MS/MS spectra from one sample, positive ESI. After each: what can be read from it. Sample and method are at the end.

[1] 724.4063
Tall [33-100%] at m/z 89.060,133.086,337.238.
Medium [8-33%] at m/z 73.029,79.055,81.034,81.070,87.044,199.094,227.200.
Fragments with one fitting formula: 89.060 C4H9O2+, 87.044 C4H7O2+, 81.070 C6H9+, 81.034 C5H5O+, 79.055 C6H7+, 73.029 C3H5O2+. Commonly read as 89.060 (polyethylene glycol unit), though other structures fit. Formula candidates: C41H58NO10+ (92% of fragment height). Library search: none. tR 6.2 min.

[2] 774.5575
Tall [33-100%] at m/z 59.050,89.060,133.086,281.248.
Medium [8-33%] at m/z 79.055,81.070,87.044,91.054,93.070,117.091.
Fragments with one fitting formula: 117.091 C6H13O2+, 93.070 C7H9+, 91.054 C7H7+, 89.060 C4H9O2+, 87.044 C4H7O2+, 81.070 C6H9+, 79.055 C6H7+, 59.050 C3H7O+. Commonly read as 89.060 (polyethylene glycol unit), though other structures fit. No confident formula. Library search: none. tR 6.2 min.

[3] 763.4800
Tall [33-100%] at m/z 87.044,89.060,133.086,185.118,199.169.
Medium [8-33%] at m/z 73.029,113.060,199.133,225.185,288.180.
Fragments with one fitting formula: 113.060 C6H9O2+, 89.060 C4H9O2+, 87.044 C4H7O2+, 73.029 C3H5O2+. Commonly read as 89.060 (polyethylene glycol unit), though other structures fit. No confident formula. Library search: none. tR 6.2 min.

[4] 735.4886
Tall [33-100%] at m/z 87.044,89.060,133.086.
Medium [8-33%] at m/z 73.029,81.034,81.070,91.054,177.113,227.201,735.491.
Formula candidates: C38H71O13+ (96% of fragment height). The first would be C38H70O13 as [M+H]+. Assuming C38H71O13+: fragments: 227.201 C14H27O2+, 91.054 C7H7+, 89.060 C4H9O2+, 87.044 C4H7O2+, 81.070 C6H9+, 81.034 C5H5O+, 73.029 C3H5O2+. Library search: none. tR 6.2 min.

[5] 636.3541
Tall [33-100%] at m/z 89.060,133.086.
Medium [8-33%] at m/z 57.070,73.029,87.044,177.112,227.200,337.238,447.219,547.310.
Fragments with one fitting formula: 89.060 C4H9O2+, 87.044 C4H7O2+, 73.029 C3H5O2+, 57.070 C4H9+. Commonly read as 89.060 (polyethylene glycol unit), though other structures fit. No confident formula. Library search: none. tR 6.2 min.

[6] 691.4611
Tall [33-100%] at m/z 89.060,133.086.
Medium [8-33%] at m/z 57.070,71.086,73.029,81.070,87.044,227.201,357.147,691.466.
Fragments with one fitting formula: 89.060 C4H9O2+, 87.044 C4H7O2+, 81.070 C6H9+, 73.029 C3H5O2+, 71.086 C5H11+, 57.070 C4H9+. Commonly read as 89.060 (polyethylene glycol unit), though other structures fit. No confident formula. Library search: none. tR 6.2 min.

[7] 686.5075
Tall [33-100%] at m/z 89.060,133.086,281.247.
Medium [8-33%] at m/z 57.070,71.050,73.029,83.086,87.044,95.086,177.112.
Fragments with one fitting formula: 95.086 C7H11+, 89.060 C4H9O2+, 87.044 C4H7O2+, 83.086 C6H11+, 73.029 C3H5O2+, 71.050 C4H7O+, 57.070 C4H9+. Commonly read as 89.060 (polyethylene glycol unit), though other structures fit. No confident formula. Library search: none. tR 6.2 min.

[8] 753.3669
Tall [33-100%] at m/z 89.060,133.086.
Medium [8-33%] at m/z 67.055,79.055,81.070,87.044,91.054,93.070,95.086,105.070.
C36H58NaO15+; most likely C36H58O15 as [M+Na]+. No structure assigned. This ion alone may not settle the call. tR 6.2 min.
Fragment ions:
67.055 C5H7+
79.055 C6H7+
81.070 C6H9+
87.044 C4H7O2+
89.060 C4H9O2+
91.054 C7H7+
93.070 C7H9+
95.086 C7H11+
105.070 C8H9+

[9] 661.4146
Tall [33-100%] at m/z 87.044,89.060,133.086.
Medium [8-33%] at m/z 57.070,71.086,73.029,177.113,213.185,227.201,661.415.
Formula candidates: C34H61O12+ (100% of fragment height). The first would be C34H60O12 as [M+H]+. Assuming C34H61O12+: fragments: 227.201 C14H27O2+, 213.185 C13H25O2+, 89.060 C4H9O2+, 87.044 C4H7O2+, 73.029 C3H5O2+, 71.086 C5H11+, 57.070 C4H9+. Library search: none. tR 6.2 min.

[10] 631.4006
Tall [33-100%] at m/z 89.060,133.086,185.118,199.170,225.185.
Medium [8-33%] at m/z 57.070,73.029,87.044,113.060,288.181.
Fragments with one fitting formula: 113.060 C6H9O2+, 89.060 C4H9O2+, 87.044 C4H7O2+, 73.029 C3H5O2+, 57.070 C4H9+. Commonly read as 89.060 (polyethylene glycol unit), though other structures fit. No confident formula. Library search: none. tR 6.2 min.

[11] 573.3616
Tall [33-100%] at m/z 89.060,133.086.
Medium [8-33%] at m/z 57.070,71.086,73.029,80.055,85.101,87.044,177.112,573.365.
Fragments with one fitting formula: 89.060 C4H9O2+, 87.044 C4H7O2+, 85.101 C6H13+, 73.029 C3H5O2+, 71.086 C5H11+, 57.070 C4H9+. Commonly read as 89.060 (polyethylene glycol unit), though other structures fit. Formula candidates: C30H53O10+ (86% of fragment height). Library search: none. tR 6.2 min.

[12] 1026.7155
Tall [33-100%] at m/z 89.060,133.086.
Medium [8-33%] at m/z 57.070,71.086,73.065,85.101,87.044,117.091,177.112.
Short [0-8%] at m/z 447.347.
Ion formula probably C49H104NO20+. tR 6.5 min.
Fragment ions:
57.070 C4H9+
71.086 C5H11+
73.065 C4H9O+
85.101 C6H13+
87.044 C4H7O2+
89.060 C4H9O2+
117.091 C6H13O2+
447.347 C28H47O4+
Chance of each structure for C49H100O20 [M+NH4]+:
CCCCCCCCCCCOCCOCCOCCOCCOCCOCCOCCOCCOCCOCCOCCOCCOCCOCCOCCOCCOCCOCCOCCO (0.45)
something else (0.55)

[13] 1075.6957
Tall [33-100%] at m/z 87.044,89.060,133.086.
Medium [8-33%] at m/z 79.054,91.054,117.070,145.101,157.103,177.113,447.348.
Ion formula probably C51H104NaO21+. This ion alone may not settle the call. tR 6.5 min.
Fragment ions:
79.054 C6H7+
87.044 C4H7O2+
89.060 C4H9O2+
91.054 C7H7+
117.070 C9H9+
145.101 C11H13+
447.348 C28H47O4+

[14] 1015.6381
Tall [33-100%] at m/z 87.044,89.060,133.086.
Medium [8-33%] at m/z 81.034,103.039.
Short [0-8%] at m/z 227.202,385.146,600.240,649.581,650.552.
C48H96NaO20+; most likely C48H96O20 as [M+Na]+. No structure assigned. This ion alone may not settle the call. tR 6.6 min.
Fragment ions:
81.034 C5H5O+
87.044 C4H7O2+
89.060 C4H9O2+
103.039 C4H7O3+

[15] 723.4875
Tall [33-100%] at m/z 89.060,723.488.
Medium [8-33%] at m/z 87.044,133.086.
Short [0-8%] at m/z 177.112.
C35H72NaO13+; most likely C35H72O13 as [M+Na]+. No structure assigned. Likely class: Organooxygen compounds. This ion alone may not settle the call. tR 6.6 min.
Fragment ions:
87.044 C4H7O2+
89.060 C4H9O2+
723.488 C35H72NaO13+ precursor

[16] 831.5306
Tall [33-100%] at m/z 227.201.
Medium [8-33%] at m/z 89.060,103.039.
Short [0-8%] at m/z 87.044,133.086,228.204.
Ion formula probably C40H79O17+. tR 6.7 min.
Fragment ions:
87.044 C4H7O2+
89.060 C4H9O2+
103.039 C4H7O3+
227.201 C14H27O2+

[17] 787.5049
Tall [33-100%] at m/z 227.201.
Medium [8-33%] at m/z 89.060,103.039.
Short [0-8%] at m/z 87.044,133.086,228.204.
[M+H]+ of C38H74O16; a weak lead is CCCCCCCCCCCC(=O)OCCOCCOCCOCCOCCOCCOCCOCCOCCOCCOCCOCCOCC(=O)O or something close to it. Likely class: Carboxylic acids and derivatives. tR 6.7 min.
Fragment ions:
87.044 C4H7O2+
89.060 C4H9O2+
103.039 C4H7O3+
227.201 C14H27O2+
Chance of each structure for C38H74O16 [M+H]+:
CCCCCCCCCCCC(=O)OCCOCCOCCOCCOCCOCCOCCOCCOCCOCCOCCOCCOCC(=O)O (0.56)
something else (0.44)

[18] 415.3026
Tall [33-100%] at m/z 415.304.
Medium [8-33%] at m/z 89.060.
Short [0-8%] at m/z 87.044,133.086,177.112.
C21H44NaO6+; most likely C21H44O6 as [M+Na]+. No structure assigned. Likely class: Organooxygen compounds. This ion alone may not settle the call. tR 6.8 min.
Fragment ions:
87.044 C4H7O2+
415.304 C21H44NaO6+ precursor

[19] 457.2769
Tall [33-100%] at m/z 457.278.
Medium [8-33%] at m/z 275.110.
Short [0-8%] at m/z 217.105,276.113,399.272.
[M+Na]+ of C22H42O8; a weak lead is CCCCCCCCCCCC(=O)OCCOCCOCCOCCOCC(=O)O or something close to it. Likely class: Carboxylic acids and derivatives. tR 6.8 min.
Fragment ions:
275.110 C10H20NaO7+ loss of C12H22O
399.272 C20H40NaO6+ loss of C2H2O2
457.278 C22H42NaO8+ precursor
Chance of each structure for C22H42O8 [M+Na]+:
CCCCCCCCCCCC(=O)OCCOCCOCCOCCOCC(=O)O (0.70)
something else (0.30)

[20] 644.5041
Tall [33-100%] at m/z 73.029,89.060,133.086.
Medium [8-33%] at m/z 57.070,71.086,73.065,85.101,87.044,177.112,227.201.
Fragments with one fitting formula: 89.060 C4H9O2+, 87.044 C4H7O2+, 85.101 C6H13+, 73.065 C4H9O+, 73.029 C3H5O2+, 71.086 C5H11+, 57.070 C4H9+. Commonly read as 89.060 (polyethylene glycol unit), though other structures fit. No confident formula. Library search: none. tR 6.8 min.

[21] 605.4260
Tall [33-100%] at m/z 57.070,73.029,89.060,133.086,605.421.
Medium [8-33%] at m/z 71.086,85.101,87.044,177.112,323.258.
Fragments with one fitting formula: 89.060 C4H9O2+, 87.044 C4H7O2+, 85.101 C6H13+, 73.029 C3H5O2+, 71.086 C5H11+, 57.070 C4H9+. Commonly read as 89.060 (polyethylene glycol unit), though other structures fit. No confident formula. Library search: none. tR 6.8 min.

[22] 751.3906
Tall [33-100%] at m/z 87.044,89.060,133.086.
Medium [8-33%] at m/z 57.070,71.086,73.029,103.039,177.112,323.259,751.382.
Formula candidates: C39H59O14+ (100% of fragment height). The first would be C39H58O14 as [M+H]+. Assuming C39H59O14+: main product ions: 323.259 C20H35O3+, 103.039 C4H7O3+, 89.060 C4H9O2+, 87.044 C4H7O2+, 73.029 C3H5O2+, 71.086 C5H11+, 57.070 C4H9+. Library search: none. tR 6.8 min.

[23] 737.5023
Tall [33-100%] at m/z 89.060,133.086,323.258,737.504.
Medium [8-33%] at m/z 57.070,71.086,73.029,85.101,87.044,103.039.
Fragments with one fitting formula: 103.039 C4H7O3+, 89.060 C4H9O2+, 87.044 C4H7O2+, 85.101 C6H13+, 73.029 C3H5O2+, 71.086 C5H11+, 57.070 C4H9+. Commonly read as 89.060 (polyethylene glycol unit), though other structures fit. Formula candidates: C36H74NaO13+ (97% of fragment height). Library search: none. tR 6.8 min.

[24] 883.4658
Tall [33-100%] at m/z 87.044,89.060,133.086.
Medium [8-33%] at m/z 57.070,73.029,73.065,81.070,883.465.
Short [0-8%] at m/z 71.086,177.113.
Fragments with one fitting formula: 89.060 C4H9O2+, 87.044 C4H7O2+, 81.070 C6H9+, 73.065 C4H9O+, 73.029 C3H5O2+, 71.086 C5H11+, 57.070 C4H9+. Commonly read as 89.060 (polyethylene glycol unit), though other structures fit. No confident formula. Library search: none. tR 6.9 min.

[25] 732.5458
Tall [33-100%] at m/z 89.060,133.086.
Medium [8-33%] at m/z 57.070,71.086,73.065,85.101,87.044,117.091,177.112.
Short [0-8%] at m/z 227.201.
C36H78NO13+; most likely C36H74O13 as [M+NH4]+. No structure assigned. Likely class: Organooxygen compounds. tR 6.9 min.
Fragment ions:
57.070 C4H9+
71.086 C5H11+
73.065 C4H9O+
85.101 C6H13+
87.044 C4H7O2+
89.060 C4H9O2+
117.091 C6H13O2+
227.201 C14H27O2+
Chance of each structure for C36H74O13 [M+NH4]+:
CCCCCCCCCCCCOCCOCCOCCOCCOCCOCCOCCOCCOCCOCCOCCOCCO (0.46)
something else (0.54)

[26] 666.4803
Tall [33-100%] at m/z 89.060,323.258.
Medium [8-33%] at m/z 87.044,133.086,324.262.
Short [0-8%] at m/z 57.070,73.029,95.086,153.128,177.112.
Fragments with one fitting formula: 153.128 C10H17O+, 95.086 C7H11+, 89.060 C4H9O2+, 87.044 C4H7O2+, 73.029 C3H5O2+, 57.070 C4H9+. Commonly read as 89.060 (polyethylene glycol unit), though other structures fit. No confident formula. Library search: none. tR 6.9 min.

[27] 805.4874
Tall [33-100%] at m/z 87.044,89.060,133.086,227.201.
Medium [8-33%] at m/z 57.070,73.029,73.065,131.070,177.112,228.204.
Fragments with one fitting formula: 131.070 C6H11O3+, 89.060 C4H9O2+, 87.044 C4H7O2+, 73.065 C4H9O+, 73.029 C3H5O2+, 57.070 C4H9+. Commonly read as 89.060 (polyethylene glycol unit), though other structures fit. No confident formula. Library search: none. tR 6.9 min.

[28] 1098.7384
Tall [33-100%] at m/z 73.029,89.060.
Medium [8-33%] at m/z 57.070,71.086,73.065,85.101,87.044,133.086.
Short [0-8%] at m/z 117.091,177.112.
Fragments with one fitting formula: 89.060 C4H9O2+, 87.044 C4H7O2+, 85.101 C6H13+, 73.065 C4H9O+, 73.029 C3H5O2+, 71.086 C5H11+, 57.070 C4H9+. Commonly read as 89.060 (polyethylene glycol unit), though other structures fit. No confident formula. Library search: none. tR 6.9 min.

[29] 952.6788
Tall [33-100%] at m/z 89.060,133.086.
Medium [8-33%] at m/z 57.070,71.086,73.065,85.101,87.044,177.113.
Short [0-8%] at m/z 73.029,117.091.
[M+NH4]+ of C46H94O18; a weak lead is CCCCCCCCCCCCOCCOCCOCCOCCOCCOCCOCCOCCOCCOCCOCCOCCOCCOCCOCCOCCOCCO or something close to it. tR 6.9 min.
Fragment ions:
57.070 C4H9+
71.086 C5H11+
73.065 C4H9O+
85.101 C6H13+
87.044 C4H7O2+
89.060 C4H9O2+
117.091 C6H13O2+
Chance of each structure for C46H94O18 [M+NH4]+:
CCCCCCCCCCCCOCCOCCOCCOCCOCCOCCOCCOCCOCCOCCOCCOCCOCCOCCOCCOCCOCCO (0.53)
something else (0.47)

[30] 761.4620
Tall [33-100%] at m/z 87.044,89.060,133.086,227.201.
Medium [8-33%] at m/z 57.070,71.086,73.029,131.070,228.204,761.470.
C37H70NaO14+; most likely C37H70O14 as [M+Na]+. No structure assigned. This ion alone may not settle the call. tR 6.9 min.
Fragment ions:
57.070 C4H9+
71.086 C5H11+
73.029 C3H5O2+
87.044 C4H7O2+
89.060 C4H9O2+
131.070 C6H11O3+
227.201 C14H27O2+
761.470 C37H70NaO14+ precursor

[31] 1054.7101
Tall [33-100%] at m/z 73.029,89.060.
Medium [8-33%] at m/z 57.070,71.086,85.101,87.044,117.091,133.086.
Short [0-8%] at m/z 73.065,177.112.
Fragments with one fitting formula: 117.091 C6H13O2+, 89.060 C4H9O2+, 87.044 C4H7O2+, 85.101 C6H13+, 73.065 C4H9O+, 73.029 C3H5O2+, 71.086 C5H11+, 57.070 C4H9+. Commonly read as 89.060 (polyethylene glycol unit), though other structures fit. No confident formula. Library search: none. tR 6.9 min.

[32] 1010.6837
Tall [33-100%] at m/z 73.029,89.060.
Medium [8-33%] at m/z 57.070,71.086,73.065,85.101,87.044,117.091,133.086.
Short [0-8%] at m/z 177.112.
Fragments with one fitting formula: 117.091 C6H13O2+, 89.060 C4H9O2+, 87.044 C4H7O2+, 85.101 C6H13+, 73.065 C4H9O+, 73.029 C3H5O2+, 71.086 C5H11+, 57.070 C4H9+. Commonly read as 89.060 (polyethylene glycol unit), though other structures fit. No confident formula. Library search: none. tR 7.0 min.

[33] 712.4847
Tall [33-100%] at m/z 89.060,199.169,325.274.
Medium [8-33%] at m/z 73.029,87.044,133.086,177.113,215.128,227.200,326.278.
Ion formula probably C35H70NO13+. tR 7.0 min.
Fragment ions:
73.029 C3H5O2+
87.044 C4H7O2+
89.060 C4H9O2+
199.169 C12H23O2+
215.128 C11H19O4+
227.200 C14H27O2+
325.274 C20H37O3+
Chance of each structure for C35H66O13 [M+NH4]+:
CCCCCCCCCC(=O)OCCOCCOCCOCCOCCOCCOCCOCCOC(=O)CCCCCCCC(=O)O (in silico) (0.14)
C=CC(=O)OCCOCCOCCOCCOCCOCCOCCOCCOCCOCCOC(=O)CCCCCCCCCCC (0.03)
something else (0.83)

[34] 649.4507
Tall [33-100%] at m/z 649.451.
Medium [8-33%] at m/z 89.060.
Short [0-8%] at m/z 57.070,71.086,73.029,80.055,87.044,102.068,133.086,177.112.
[M+Na]+ of C32H66O11; a weak lead is CCCCCCCCCCCCOCCOCCOCCOCCOCCOCCOCCOCCOCCOCCO or something close to it. Likely class: Organooxygen compounds. This ion alone may not settle the call. tR 7.0 min.
Fragment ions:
57.070 C4H9+
71.086 C5H11+
73.029 C3H5O2+
87.044 C4H7O2+
89.060 C4H9O2+
649.451 C32H66NaO11+ precursor

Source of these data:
Mass spectrometer: Q Exactive
Method: C18 RP-UHPLC Q Exactive positive
Run type: blank
Title: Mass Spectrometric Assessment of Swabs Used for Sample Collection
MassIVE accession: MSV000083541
